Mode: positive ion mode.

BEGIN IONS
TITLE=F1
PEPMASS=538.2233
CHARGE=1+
72.081 38 C4H10N+
84.044 25 C4H6NO+
84.081 25 C5H10N+
86.096 59 C5H12N+
132.102 44 C6H14NO2+
150.091 53 C9H12NO+
216.122 27 C10H18NO4+
279.135 29
454.180 100 C20H28N3O9+ loss of CH8O4
484.193 40 C21H30N3O10+ loss of 3 H2O
END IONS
Best ion formula, uncertain: C21H36N3O13+. Estimated probability 0.52. Observed at 1.1 min.

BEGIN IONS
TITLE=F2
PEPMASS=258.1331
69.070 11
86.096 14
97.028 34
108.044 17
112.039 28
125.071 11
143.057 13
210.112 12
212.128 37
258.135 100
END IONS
Precursor loses CH2O2 to 212.128. Tentative formulas, best first: C12H20NO5+ 0.88. Top candidate: [M+H]+ of C12H19NO5. If C12H20NO5+: fragments: 212.128 C11H18NO3+, 210.112 C11H16NO3+, 112.039 C5H6NO2+, 108.044 C6H6NO+, 97.028 C5H5O2+, 86.096 C5H12N+, 69.070 C5H9+. Observed at 1.1 min.

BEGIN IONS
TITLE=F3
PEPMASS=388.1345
60.056 14
70.065 29 C4H8N+
72.081 44 C4H10N+
84.044 100 C4H6NO+
86.096 58 C5H12N+
102.055 36 C4H8NO2+
130.050 24 C5H8NO3+
148.060 55 C5H10NO4+
175.119 36
241.082 17 C10H13N2O5+
END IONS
Best ion formula, uncertain: C15H22N3O9+. Estimated probability 0.69. Observed at 1.1 min.
Chance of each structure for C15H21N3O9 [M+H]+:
- O=C(O)CCC(NC(=O)C(CCC(=O)O)NC(=O)C1CCC(=O)N1)C(=O)O (in silico) (0.11)
- something else (0.89)

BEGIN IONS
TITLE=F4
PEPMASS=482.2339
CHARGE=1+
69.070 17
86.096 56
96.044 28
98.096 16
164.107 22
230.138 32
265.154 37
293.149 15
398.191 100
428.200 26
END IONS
Fragments with one fitting formula: 164.107 C10H14NO+, 98.096 C6H12N+, 96.044 C5H6NO+, 86.096 C5H12N+, 69.070 C5H9+. Observed at 1.2 min.

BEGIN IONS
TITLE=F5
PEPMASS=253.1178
85.028 3
103.054 4
120.081 100 C8H10N+
128.045 9
129.049 10
173.075 9
253.118 8 C12H17N2O4+ (precursor)
END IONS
Ion C12H17N2O4+, likely [M+H]+ of C12H16N2O4; structure open. Estimated probability 0.74. Observed at 1.3 min.
Chance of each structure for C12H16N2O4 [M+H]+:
- H-Phe-Ser-OH, NC(Cc1ccccc1)C(=O)NC(CO)C(=O)O (0.25)
- Ser-phe, NC(CO)C(=O)NC(Cc1ccccc1)C(=O)O (0.04)
- something else (0.71)

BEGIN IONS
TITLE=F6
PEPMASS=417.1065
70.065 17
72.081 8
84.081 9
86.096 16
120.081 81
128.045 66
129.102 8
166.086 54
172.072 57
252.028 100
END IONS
Tentative formulas, best first: C15H21N4O8S+ 0.67. Top candidate: [M+H]+ of C15H20N4O8S. If C15H21N4O8S+: fragment formulas: 172.072 C6H10N3O3+, 166.086 C9H12NO2+, 129.102 C6H13N2O+, 128.045 C4H6N3O2+, 120.081 C8H10N+, 86.096 C5H12N+, 84.081 C5H10N+, 72.081 C4H10N+, 70.065 C4H8N+. Observed at 1.7 min.

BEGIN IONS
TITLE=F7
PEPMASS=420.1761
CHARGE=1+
70.065 33 C4H8N+
72.081 12 C4H10N+
86.096 12 C5H12N+
118.065 17 C8H8N+
144.081 14 C10H10N+
146.060 52 C9H8NO+
188.070 100 C11H10NO2+
198.076 38 C9H12NO4+
205.097 49 C11H13N2O2+
216.086 31 C9H14NO5+
END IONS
Best ion formula, uncertain: C20H26N3O7+. Estimated probability 0.69. Observed at 2.9 min.

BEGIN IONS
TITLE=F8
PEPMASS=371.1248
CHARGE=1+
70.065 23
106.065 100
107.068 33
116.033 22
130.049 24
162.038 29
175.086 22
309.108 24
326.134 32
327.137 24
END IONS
Fragments with one fitting formula: 106.065 C7H8N+, 70.065 C4H8N+. Observed at 3.3 min.

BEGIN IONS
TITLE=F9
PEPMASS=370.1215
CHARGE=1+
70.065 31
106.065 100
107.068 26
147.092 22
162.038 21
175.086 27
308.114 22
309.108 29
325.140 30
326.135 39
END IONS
Fragments with one fitting formula: 147.092 C9H11N2+, 106.065 C7H8N+, 70.065 C4H8N+. Observed at 3.3 min.

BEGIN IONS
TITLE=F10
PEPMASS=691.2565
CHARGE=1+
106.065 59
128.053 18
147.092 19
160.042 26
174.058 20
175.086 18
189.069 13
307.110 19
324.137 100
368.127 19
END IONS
Fragments with one fitting formula: 147.092 C9H11N2+, 106.065 C7H8N+. Observed at 3.4 min.

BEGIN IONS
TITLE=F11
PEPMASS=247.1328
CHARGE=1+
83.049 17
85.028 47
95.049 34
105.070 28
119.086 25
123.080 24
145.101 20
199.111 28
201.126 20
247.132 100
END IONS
Precursor loses CH2O2 to 201.126. Fragments with one fitting formula: 145.101 C11H13+, 123.080 C8H11O+, 119.086 C9H11+, 105.070 C8H9+, 95.049 C6H7O+, 85.028 C4H5O2+, 83.049 C5H7O+. Observed at 3.4 min.

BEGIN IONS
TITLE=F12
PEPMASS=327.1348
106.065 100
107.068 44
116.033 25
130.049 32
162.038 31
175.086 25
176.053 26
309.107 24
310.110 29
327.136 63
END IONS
Fragments with one fitting formula: 106.065 C7H8N+. Observed at 3.5 min.

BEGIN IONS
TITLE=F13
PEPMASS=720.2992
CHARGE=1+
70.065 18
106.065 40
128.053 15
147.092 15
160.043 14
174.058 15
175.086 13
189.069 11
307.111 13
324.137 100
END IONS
Fragments with one fitting formula: 147.092 C9H11N2+, 106.065 C7H8N+, 70.065 C4H8N+. Observed at 3.5 min.

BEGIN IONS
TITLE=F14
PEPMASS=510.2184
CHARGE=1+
71.049 35 C4H7O+
85.028 42 C4H5O2+
110.071 11
125.060 19 C7H9O2+
129.055 16 C6H9O3+
153.055 42 C8H9O3+
154.062 11 C8H10O3+•
170.057 9
185.081 100 C9H13O4+
277.106 11 C15H17O5+
END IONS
[M+NH4]+ of C21H32O13; a weak lead is COc1cc(OC2OC(CO)C(O)C(O)C2OC2OC(C)C(O)C(O)C2O)cc(OC)c1OC or something close to it. Estimated probability 0.52. Observed at 3.7 min.

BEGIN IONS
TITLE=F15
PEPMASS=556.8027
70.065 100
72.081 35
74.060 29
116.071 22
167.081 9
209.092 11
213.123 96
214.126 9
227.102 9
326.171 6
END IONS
Fragments with one fitting formula: 167.081 C8H11N2O2+, 116.071 C5H10NO2+, 74.060 C3H8NO+, 72.081 C4H10N+, 70.065 C4H8N+. Observed at 3.7 min.

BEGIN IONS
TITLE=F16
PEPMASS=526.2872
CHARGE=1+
70.065 100 C4H8N+
72.081 23 C4H10N+
84.081 3
98.060 6 C5H8NO+
110.071 3
120.080 3
126.055 5 C6H8NO2+
213.123 4
217.118 30 C9H17N2O4+
314.171 59 C14H24N3O5+
END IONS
Best ion formula, uncertain: C24H40N5O8+. Estimated probability 0.66. Observed at 3.8 min.

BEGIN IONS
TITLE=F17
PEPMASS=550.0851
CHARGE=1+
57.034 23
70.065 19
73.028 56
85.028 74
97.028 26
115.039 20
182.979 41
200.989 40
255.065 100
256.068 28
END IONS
Fragments with one fitting formula: 115.039 C5H7O3+, 97.028 C5H5O2+, 85.028 C4H5O2+, 73.028 C3H5O2+, 70.065 C4H8N+, 57.034 C3H5O+. Observed at 3.8 min.

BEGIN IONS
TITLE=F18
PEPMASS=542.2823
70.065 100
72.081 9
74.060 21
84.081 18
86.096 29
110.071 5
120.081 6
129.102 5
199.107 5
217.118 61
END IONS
Fragments with one fitting formula: 129.102 C6H13N2O+, 120.081 C8H10N+, 110.071 C5H8N3+, 86.096 C5H12N+, 84.081 C5H10N+, 74.060 C3H8NO+, 72.081 C4H10N+, 70.065 C4H8N+. Tentative formulas, best first: C27H41N3NaO7+ 0.26. Observed at 3.9 min.

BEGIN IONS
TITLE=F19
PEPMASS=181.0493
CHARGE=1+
65.039 20 C5H5+
67.054 10 C5H7+
82.041 11
85.028 13 C4H5O2+ loss of C5H4O2
95.049 6 C6H7O+ loss of C3H2O3
97.065 6 C6H9O+ loss of C3O3
110.036 9 C6H6O2+•
138.031 6 C7H6O3+•
171.065 23
181.049 100 C9H9O4+ (precursor)
END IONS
[M+H-H2O]+ of C9H10O5, probably Syringic acid, COc1cc(C(=O)O)cc(OC)c1O. Estimated probability 0.72. Observed at 4.0 min.
Chance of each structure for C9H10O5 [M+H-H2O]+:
- Syringic acid, COc1cc(C(=O)O)cc(OC)c1O (0.72)
- 3-Hydroxy-4,5-dimethoxybenzoic acid, COc1cc(C(=O)O)cc(O)c1OC (0.05)
- something else (0.23)

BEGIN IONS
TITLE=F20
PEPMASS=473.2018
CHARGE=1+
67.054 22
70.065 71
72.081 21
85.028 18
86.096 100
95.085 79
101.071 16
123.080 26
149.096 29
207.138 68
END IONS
Precursor loses C12H20O10 to 149.096. Fragments with one fitting formula: 149.096 C10H13O+, 123.080 C8H11O+, 101.071 C4H9N2O+, 95.085 C7H11+, 86.096 C5H12N+, 85.028 C4H5O2+, 72.081 C4H10N+, 70.065 C4H8N+, 67.054 C5H7+. Observed at 4.1 min.

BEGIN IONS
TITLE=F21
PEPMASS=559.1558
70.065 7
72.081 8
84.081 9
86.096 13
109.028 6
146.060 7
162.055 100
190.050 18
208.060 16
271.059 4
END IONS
Fragments with one fitting formula: 109.028 C6H5O2+, 86.096 C5H12N+, 84.081 C5H10N+, 72.081 C4H10N+, 70.065 C4H8N+. Tentative formulas, best first: C18H33N4O12P2+ 0.19; C26H27N2O12+ 0.09. Observed at 4.1 min.

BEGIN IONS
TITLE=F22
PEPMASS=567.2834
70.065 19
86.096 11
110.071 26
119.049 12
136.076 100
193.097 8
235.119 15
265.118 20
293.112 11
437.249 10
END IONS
Fragments with one fitting formula: 136.076 C8H10NO+, 110.071 C5H8N3+, 86.096 C5H12N+, 70.065 C4H8N+. Tentative formulas, best first: C27H43N4O7S+ 0.31. Observed at 4.2 min.

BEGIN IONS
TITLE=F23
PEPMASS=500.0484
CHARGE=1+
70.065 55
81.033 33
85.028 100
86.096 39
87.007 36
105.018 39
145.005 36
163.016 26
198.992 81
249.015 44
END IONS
Fragments with one fitting formula: 105.018 C3H5O4+, 87.007 C3H3O3+, 86.096 C5H12N+, 85.028 C4H5O2+, 81.033 C5H5O+, 70.065 C4H8N+. Observed at 4.3 min.

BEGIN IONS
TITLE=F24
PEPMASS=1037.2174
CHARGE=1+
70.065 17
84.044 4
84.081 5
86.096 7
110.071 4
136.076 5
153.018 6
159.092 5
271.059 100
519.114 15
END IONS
Fragments with one fitting formula: 86.096 C5H12N+, 70.065 C4H8N+. Observed at 4.4 min.

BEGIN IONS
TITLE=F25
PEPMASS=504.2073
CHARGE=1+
72.081 9
86.096 11
110.071 19
120.081 9
151.075 9 C9H11O2+
153.055 9 C8H9O3+
159.091 14
197.081 100 C10H13O4+
255.065 13 C15H11O4+
293.138 39 C16H21O5+
END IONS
Ion C22H34NO12+, likely [M+NH4]+ of C22H30O12; structure open. This scan alone may not settle the call. Estimated probability 0.89. Observed at 4.5 min.

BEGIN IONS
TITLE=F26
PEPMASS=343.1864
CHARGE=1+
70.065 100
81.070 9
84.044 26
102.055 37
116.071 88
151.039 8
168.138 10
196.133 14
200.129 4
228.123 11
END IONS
Fragments with one fitting formula: 168.138 C10H18NO+, 116.071 C5H10NO2+, 102.055 C4H8NO2+, 84.044 C4H6NO+, 81.070 C6H9+, 70.065 C4H8N+. Tentative formulas, best first: C16H27N2O6+ 0.32. Observed at 4.6 min.

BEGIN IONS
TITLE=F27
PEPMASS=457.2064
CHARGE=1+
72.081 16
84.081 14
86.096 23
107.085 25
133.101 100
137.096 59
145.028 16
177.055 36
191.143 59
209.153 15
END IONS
Precursor loses C12H20O10 to 133.101. Fragments with one fitting formula: 137.096 C9H13O+, 133.101 C10H13+, 107.085 C8H11+, 86.096 C5H12N+, 84.081 C5H10N+, 72.081 C4H10N+. Observed at 4.6 min.

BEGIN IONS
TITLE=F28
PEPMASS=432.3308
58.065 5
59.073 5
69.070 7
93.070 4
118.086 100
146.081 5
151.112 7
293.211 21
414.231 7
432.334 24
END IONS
Fragments with one fitting formula: 151.112 C10H15O+, 146.081 C6H12NO3+, 118.086 C5H12NO2+, 69.070 C5H9+. Tentative formulas, best first: C23H46NO6+ 0.41. Observed at 5.0 min.

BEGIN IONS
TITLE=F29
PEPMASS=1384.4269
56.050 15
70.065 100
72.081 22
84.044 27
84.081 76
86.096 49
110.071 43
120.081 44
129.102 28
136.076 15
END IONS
Fragments with one fitting formula: 136.076 C8H10NO+, 129.102 C6H13N2O+, 120.081 C8H10N+, 110.071 C5H8N3+, 86.096 C5H12N+, 84.081 C5H10N+, 84.044 C4H6NO+, 72.081 C4H10N+, 70.065 C4H8N+, 56.050 C3H6N+. Observed at 5.0 min.

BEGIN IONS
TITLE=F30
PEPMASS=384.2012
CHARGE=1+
79.054 22 C6H7+
81.070 10 C6H9+
84.044 42 C4H6NO+
93.070 35 C7H9+
102.055 8 C4H8NO2+
107.086 13 C8H11+
130.050 100 C5H8NO3+
135.117 20 C10H15+
172.060 21 C7H10NO4+
190.071 11 C7H12NO5+
END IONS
Best ion formula, uncertain: C19H30NO7+. Estimated probability 0.77. Observed at 5.1 min.
Chance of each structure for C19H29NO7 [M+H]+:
- CC(C)C(=O)OC1C=CCCC(C)(C(=O)NC(CCC(=O)O)C(=O)O)CC1 (0.14)
- something else (0.86)

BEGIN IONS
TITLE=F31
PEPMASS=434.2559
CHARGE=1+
55.054 29 C4H7+
67.054 48 C5H7+
79.054 32 C6H7+
81.070 59 C6H9+
93.070 40 C7H9+
95.086 37 C7H11+
109.101 30 C8H13+
277.216 53 C18H29O2+
295.227 100 C18H31O3+
416.247 44 C21H38NO5S+ loss of H2O
END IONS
Ion C21H40NO6S+, likely [M+H]+ of C21H39NO6S; structure open. Estimated probability 0.77. Observed at 5.4 min.

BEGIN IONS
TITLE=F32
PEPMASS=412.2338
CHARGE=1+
67.054 29 C5H7+
79.054 27 C6H7+
81.070 24 C6H9+
84.044 43 C4H6NO+
93.070 46 C7H9+
95.085 18 C7H11+
107.085 25 C8H11+
121.101 20 C9H13+
130.050 100 C5H8NO3+
172.060 28 C7H10NO4+
END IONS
Ion C21H34NO7+, likely [M+H]+ of C21H33NO7; structure open. Estimated probability 0.78. Observed at 5.5 min.

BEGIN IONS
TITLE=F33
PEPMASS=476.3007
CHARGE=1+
60.081 18 C3H10N+
67.054 18 C5H7+
79.054 20 C6H7+
81.070 17 C6H9+
85.028 100 C4H5O2+
91.054 26 C7H7+
91.069 12
93.070 18 C7H9+
119.085 13 C9H11+
476.299 90 C27H42NO6+ (precursor)
END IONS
Tentatively the lipid CAR 20:6;O2 (C27H41NO6, [M+H]+). Estimated probability 0.68. Observed at 5.8 min.

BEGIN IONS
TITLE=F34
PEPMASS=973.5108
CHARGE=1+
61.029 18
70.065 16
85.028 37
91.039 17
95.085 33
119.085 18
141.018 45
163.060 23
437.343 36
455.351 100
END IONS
Fragments with one fitting formula: 141.018 C6H5O4+, 119.085 C9H11+, 95.085 C7H11+, 91.039 C3H7O3+, 85.028 C4H5O2+, 70.065 C4H8N+, 61.029 C2H5O2+. Observed at 5.9 min.

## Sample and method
Organism: Mus musculus
MS platform: Q Exactive
Study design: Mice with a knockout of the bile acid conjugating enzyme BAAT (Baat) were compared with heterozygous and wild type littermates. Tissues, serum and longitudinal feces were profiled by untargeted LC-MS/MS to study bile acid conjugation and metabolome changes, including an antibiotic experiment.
Run details: material: cecum; extract: 70% methanol
Title: BAAT knockout mouse metabolome
Repository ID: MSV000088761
